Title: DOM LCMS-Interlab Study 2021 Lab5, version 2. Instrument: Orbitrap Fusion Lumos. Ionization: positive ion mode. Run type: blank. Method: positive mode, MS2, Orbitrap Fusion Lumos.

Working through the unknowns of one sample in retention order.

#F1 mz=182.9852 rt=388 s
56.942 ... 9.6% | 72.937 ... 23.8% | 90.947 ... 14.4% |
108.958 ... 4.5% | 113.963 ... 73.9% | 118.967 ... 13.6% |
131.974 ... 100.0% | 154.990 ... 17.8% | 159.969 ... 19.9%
Likely inorganic or metal-containing ion. Confidence 0.80.

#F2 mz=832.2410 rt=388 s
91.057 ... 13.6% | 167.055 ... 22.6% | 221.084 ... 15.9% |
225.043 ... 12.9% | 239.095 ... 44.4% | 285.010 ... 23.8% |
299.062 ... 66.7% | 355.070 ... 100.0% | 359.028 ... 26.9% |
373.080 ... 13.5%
Likely siloxane background ion. Confidence 0.95.

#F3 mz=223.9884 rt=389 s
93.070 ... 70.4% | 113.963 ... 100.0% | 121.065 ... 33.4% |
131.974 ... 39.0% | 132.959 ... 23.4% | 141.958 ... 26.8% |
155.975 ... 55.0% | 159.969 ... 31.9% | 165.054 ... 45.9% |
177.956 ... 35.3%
Likely inorganic or metal-containing ion. Confidence 0.80.

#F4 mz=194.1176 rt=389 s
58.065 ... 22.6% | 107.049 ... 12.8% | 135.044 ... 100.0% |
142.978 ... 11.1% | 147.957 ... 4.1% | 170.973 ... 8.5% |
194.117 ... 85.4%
Likely formula C11H16NO2 ([M]+, ion C11H16NO2+). Confidence 0.86.
Peak formulas, by exact mass: 194.117 precursor; 135.044 C8H7O2+ loss of C3H9N; 107.049 C7H7O+ loss of C4H9NO; 58.065 C3H8N+ loss of C8H8O2
Possible structures for C11H16NO2 [M]+ (probability): (4-carboxyphenyl)methyl-trimethylazanium, C[N+](C)(C)Cc1ccc(C(=O)O)cc1: 0.57; (3-carboxyphenyl)methyl-trimethylazanium, C[N+](C)(C)Cc1cccc(C(=O)O)c1: 0.06; other: 0.37

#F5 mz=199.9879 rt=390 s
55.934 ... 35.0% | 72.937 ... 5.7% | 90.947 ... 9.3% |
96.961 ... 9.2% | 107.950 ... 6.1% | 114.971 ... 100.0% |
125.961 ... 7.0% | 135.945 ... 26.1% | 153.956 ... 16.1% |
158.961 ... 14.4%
Likely inorganic or metal-containing ion. Confidence 0.80.

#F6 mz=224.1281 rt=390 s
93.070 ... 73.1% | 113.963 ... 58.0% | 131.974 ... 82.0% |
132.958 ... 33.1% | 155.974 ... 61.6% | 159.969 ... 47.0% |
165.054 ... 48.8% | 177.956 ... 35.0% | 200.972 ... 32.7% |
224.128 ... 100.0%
Best ion formula, uncertain: C12H18NO3+. A better scan would help confirm this. Some main peaks are unassigned, so the spectrum may be mixed.

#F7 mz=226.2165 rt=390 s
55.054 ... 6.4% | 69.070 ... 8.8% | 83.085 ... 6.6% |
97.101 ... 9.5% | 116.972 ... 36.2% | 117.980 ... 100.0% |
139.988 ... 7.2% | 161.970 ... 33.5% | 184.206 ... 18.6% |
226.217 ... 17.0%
Best ion formula, uncertain: C14H28NO+. This spectrum alone may not be enough to confirm it. Some main peaks are unassigned, so the spectrum may be mixed.

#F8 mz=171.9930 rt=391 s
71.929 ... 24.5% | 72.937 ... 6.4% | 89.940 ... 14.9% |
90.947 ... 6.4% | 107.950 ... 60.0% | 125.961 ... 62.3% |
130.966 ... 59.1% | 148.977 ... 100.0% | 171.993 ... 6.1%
Likely inorganic or metal-containing ion. Confidence 0.80.

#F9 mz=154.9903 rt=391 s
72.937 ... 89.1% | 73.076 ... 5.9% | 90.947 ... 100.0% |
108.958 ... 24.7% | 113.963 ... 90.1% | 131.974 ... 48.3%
Likely inorganic or metal-containing ion. Confidence 0.80.

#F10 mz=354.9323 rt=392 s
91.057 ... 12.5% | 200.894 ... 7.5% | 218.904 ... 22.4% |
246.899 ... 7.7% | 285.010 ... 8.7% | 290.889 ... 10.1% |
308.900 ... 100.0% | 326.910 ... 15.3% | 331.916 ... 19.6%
Likely inorganic or metal-containing ion. Confidence 0.80.

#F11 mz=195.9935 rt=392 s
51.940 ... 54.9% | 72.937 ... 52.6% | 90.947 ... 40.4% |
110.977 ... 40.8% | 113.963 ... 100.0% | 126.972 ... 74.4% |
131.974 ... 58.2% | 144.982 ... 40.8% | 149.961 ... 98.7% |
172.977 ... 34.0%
Likely inorganic or metal-containing ion. Confidence 0.80.

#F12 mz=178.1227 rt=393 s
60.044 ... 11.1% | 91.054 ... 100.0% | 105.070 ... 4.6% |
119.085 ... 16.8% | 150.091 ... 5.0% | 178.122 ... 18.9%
Likely formula C11H15NO ([M+H]+, ion C11H16NO+). Class: Benzene and substituted derivatives. Confidence 0.89.
Peak formulas, by exact mass: 178.122 precursor; 150.091 C9H12NO+ loss of C2H4; 119.085 C9H11+ loss of C2H5NO; 105.070 C8H9+ loss of C3H7NO; 91.054 C7H7+ loss of C4H9NO; 60.044 C2H6NO+ loss of C9H10
Possible structures for C11H15NO [M+H]+ (probability): CC(=O)NC(C)Cc1ccccc1: 0.25; other: 0.75

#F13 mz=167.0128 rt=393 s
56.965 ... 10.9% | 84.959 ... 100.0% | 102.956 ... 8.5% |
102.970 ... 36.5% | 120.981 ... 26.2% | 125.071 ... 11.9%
Likely inorganic or metal-containing ion. Confidence 0.80.

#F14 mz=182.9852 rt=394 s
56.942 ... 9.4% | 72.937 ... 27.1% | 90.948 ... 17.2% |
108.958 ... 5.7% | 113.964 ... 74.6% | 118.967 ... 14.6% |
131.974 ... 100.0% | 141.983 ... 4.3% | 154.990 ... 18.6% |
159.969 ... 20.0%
Likely inorganic or metal-containing ion. Confidence 0.80.

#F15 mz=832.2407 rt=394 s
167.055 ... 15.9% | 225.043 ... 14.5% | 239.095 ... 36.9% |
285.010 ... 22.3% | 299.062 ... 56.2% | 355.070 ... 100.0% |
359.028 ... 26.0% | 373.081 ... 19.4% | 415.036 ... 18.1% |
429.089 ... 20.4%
Likely siloxane background ion. Confidence 0.95.

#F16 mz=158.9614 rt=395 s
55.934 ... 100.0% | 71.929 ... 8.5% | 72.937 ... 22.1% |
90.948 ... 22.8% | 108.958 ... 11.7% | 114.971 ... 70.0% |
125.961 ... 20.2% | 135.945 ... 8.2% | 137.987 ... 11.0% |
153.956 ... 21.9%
Likely inorganic or metal-containing ion. Confidence 0.80.

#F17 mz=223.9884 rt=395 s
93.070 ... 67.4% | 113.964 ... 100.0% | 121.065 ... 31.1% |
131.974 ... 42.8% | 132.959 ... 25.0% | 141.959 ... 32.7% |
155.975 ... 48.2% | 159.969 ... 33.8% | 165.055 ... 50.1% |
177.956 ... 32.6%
Likely inorganic or metal-containing ion. Confidence 0.80.

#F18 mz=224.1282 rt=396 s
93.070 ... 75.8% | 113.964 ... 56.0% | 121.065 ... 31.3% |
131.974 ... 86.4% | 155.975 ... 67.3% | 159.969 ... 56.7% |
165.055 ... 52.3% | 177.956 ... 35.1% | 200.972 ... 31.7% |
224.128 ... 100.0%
Best ion formula, uncertain: C12H18NO3+. A better scan would help confirm this. Some main peaks are unassigned, so the spectrum may be mixed.

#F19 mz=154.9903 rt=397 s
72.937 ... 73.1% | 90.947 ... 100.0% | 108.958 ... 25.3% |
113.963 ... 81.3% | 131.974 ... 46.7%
Likely inorganic or metal-containing ion. Confidence 0.80.

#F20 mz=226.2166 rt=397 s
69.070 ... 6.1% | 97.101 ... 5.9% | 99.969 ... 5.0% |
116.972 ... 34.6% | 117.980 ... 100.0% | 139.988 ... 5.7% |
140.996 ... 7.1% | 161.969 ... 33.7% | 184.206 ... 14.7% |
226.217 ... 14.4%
Best ion formula, uncertain: C14H28NO+. This spectrum alone may not be enough to confirm it. Some main peaks are unassigned, so the spectrum may be mixed.

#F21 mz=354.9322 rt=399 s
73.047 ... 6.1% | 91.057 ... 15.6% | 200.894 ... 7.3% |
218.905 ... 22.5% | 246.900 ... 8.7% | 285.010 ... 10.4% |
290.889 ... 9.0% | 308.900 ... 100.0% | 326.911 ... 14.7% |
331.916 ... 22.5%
Likely inorganic or metal-containing ion. Confidence 0.80.

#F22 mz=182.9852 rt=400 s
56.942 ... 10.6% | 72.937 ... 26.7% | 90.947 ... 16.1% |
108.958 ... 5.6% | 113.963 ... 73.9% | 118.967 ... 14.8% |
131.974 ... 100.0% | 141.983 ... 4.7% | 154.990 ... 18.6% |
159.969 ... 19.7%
Likely inorganic or metal-containing ion. Confidence 0.80.

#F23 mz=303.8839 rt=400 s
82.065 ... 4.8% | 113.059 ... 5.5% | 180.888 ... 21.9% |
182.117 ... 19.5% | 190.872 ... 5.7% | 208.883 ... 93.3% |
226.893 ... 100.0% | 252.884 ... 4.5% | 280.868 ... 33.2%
Likely inorganic or metal-containing ion. Confidence 0.80.

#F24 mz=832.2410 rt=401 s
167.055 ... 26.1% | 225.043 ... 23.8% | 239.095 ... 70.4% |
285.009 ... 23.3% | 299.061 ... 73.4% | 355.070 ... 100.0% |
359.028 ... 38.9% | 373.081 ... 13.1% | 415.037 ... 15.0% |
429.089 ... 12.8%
Likely siloxane background ion. Confidence 0.95.

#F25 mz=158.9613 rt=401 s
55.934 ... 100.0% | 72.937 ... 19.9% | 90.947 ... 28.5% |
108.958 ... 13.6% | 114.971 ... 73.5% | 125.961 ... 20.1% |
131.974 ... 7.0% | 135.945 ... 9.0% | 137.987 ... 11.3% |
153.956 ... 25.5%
Likely inorganic or metal-containing ion. Confidence 0.80.

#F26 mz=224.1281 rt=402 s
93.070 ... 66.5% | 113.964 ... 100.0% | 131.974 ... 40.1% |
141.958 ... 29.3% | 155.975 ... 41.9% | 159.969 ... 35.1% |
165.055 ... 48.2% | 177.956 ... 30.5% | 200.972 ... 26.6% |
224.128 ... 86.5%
Best ion formula, uncertain: C12H18NO3+. Some main peaks are unassigned, so the spectrum may be mixed.

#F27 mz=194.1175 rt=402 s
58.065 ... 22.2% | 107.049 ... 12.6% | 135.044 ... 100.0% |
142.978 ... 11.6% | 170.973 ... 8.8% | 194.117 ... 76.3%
Likely formula C11H16NO2 ([M]+, ion C11H16NO2+). Confidence 0.86.
Peak formulas, by exact mass: 194.117 precursor; 135.044 C8H7O2+ loss of C3H9N; 107.049 C7H7O+ loss of C4H9NO; 58.065 C3H8N+ loss of C8H8O2
Possible structures for C11H16NO2 [M]+ (probability): (4-carboxyphenyl)methyl-trimethylazanium, C[N+](C)(C)Cc1ccc(C(=O)O)cc1: 0.57; (3-carboxyphenyl)methyl-trimethylazanium, C[N+](C)(C)Cc1cccc(C(=O)O)c1: 0.06; other: 0.37

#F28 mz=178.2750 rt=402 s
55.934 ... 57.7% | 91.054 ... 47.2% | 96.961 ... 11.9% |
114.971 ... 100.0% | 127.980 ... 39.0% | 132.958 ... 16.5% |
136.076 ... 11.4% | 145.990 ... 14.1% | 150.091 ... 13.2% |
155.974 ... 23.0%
No confident formula. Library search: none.

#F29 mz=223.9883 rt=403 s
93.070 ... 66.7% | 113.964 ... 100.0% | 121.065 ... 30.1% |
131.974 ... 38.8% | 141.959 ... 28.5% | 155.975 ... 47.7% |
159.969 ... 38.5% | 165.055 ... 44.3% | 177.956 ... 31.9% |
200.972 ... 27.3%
Likely inorganic or metal-containing ion. Confidence 0.80.

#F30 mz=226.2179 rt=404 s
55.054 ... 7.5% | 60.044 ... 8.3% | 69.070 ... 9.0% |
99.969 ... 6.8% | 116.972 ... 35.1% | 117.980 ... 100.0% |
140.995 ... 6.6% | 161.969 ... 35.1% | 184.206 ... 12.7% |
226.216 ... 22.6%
Mass differences fit C2H2O to 184.206. By mass alone: 69.070 C5H9+, 60.044 C2H6NO+, 55.054 C4H7+. No confident formula. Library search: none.

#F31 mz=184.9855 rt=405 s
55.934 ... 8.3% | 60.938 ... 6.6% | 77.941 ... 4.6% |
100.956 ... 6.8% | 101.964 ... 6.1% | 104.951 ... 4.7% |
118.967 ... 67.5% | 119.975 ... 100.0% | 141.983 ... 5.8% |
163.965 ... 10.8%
Likely inorganic or metal-containing ion. Confidence 0.80.

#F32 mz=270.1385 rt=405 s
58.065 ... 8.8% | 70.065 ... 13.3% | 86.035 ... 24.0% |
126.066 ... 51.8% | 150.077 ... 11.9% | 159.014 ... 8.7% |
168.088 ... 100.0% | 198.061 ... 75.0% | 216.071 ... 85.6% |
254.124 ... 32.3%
Likely formula C11H19N5OS ([M+H]+, ion C11H20N5OS+). A better scan would help confirm this. Confidence 0.72.
Peak formulas, by exact mass: 168.088 C6H10N5O+ loss of C5H10S; 150.077 C6H8N5+ loss of C5H12OS; 126.066 C5H8N3O+ loss of C6H12N2S; 70.065 C4H8N+; 58.065 C3H8N+
Possible structures for C11H19N5OS [M+H]+ (probability): CS(=O)c1nc(NC2CC2)nc(NC(C)(C)C)n1: 0.22; other: 0.78

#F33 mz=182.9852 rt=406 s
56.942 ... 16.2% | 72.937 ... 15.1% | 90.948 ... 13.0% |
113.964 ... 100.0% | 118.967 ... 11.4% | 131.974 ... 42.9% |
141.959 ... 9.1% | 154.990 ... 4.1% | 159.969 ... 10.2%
Likely inorganic or metal-containing ion. Confidence 0.80.

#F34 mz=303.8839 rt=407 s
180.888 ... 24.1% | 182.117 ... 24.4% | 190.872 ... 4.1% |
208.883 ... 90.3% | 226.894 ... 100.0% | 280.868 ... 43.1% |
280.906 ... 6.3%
Likely inorganic or metal-containing ion. Confidence 0.80.
